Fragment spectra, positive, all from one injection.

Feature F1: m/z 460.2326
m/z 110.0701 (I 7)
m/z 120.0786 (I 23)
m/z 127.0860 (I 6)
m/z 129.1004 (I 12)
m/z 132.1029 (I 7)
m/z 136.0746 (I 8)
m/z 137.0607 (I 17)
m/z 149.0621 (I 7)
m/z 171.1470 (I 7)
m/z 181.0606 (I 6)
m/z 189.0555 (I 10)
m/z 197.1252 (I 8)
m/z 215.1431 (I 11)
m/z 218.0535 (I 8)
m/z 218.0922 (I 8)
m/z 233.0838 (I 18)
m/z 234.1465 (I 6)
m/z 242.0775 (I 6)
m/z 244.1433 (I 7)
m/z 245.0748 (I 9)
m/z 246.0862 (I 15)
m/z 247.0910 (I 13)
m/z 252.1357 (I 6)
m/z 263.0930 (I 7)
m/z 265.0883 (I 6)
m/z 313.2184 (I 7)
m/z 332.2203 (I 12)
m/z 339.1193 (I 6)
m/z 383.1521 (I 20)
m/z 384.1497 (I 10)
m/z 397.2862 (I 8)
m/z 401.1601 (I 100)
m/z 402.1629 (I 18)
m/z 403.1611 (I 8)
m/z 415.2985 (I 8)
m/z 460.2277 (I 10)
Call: Ion formula probably C25H34NO7+. It comes off at 246 s.
Peak formulas, by exact mass: 136.0746 C8H10NO+ | 215.1431 C15H19O+ | 233.0838 C16H11NO+• | 234.1465 C14H20NO2+ | 246.0862 C14H14O4+• | 252.1357 C17H18NO+ | 332.2203 C20H30NO3+ (loss of C5H4O4) | 401.1601 C22H25O7+ (loss of C3H9N) | 460.2277 C25H34NO7+ (precursor)

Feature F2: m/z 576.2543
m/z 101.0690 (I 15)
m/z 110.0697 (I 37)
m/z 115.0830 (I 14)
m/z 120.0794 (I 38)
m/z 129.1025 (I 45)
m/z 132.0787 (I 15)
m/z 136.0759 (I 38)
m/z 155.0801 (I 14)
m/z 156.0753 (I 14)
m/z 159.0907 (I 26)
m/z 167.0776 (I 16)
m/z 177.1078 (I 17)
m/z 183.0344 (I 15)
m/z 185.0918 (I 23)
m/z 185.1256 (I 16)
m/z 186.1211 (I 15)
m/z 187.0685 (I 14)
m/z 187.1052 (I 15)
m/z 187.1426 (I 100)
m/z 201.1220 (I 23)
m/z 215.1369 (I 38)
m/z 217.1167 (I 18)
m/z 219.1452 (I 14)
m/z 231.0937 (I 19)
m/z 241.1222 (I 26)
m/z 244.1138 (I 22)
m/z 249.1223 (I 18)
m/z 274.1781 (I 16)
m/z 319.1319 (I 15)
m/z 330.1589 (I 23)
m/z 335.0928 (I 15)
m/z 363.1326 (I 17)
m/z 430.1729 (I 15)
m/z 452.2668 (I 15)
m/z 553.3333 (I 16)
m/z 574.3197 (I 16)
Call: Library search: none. Formula: undetermined. Fragments with one fitting formula: 159.0907 C10H11N2+, 136.0759 C8H10NO+, 129.1025 C6H13N2O+. It comes off at 246 s.

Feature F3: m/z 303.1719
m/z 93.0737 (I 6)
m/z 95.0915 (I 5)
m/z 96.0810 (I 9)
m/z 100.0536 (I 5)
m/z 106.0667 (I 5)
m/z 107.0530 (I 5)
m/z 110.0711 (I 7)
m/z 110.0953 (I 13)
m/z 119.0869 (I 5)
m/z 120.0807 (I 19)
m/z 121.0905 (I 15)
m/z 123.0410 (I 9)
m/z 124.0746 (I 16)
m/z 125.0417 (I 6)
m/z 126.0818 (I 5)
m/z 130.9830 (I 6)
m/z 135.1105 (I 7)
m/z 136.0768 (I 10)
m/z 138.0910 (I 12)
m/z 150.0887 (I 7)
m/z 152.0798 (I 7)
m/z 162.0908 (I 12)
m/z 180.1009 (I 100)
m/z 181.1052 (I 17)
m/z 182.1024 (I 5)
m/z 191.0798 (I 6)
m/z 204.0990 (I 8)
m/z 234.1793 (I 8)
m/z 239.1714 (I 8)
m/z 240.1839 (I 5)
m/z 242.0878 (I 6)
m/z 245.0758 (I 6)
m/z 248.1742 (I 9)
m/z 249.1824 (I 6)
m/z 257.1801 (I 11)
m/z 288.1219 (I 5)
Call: Ion formula probably C17H23N2O3+. This scan alone may not settle the call. It comes off at 252 s.
Peak formulas, by exact mass: 96.0810 C6H10N+ | 110.0953 C7H12N+ (loss of C10H11NO3) | 120.0807 C8H10N+ (loss of C9H13NO3) | 124.0746 C7H10NO+ (loss of C10H13NO2) | 138.0910 C8H12NO+ (loss of C9H11NO2) | 162.0908 C10H12NO+ (loss of C7H11NO2) | 180.1009 C10H14NO2+ (loss of C7H9NO) | 191.0798 C10H11N2O2+ (loss of C7H12O)

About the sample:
Listed for the study as a whole: Homo sapiens, Rattus norvegicus
MS platform: maXis
Preparation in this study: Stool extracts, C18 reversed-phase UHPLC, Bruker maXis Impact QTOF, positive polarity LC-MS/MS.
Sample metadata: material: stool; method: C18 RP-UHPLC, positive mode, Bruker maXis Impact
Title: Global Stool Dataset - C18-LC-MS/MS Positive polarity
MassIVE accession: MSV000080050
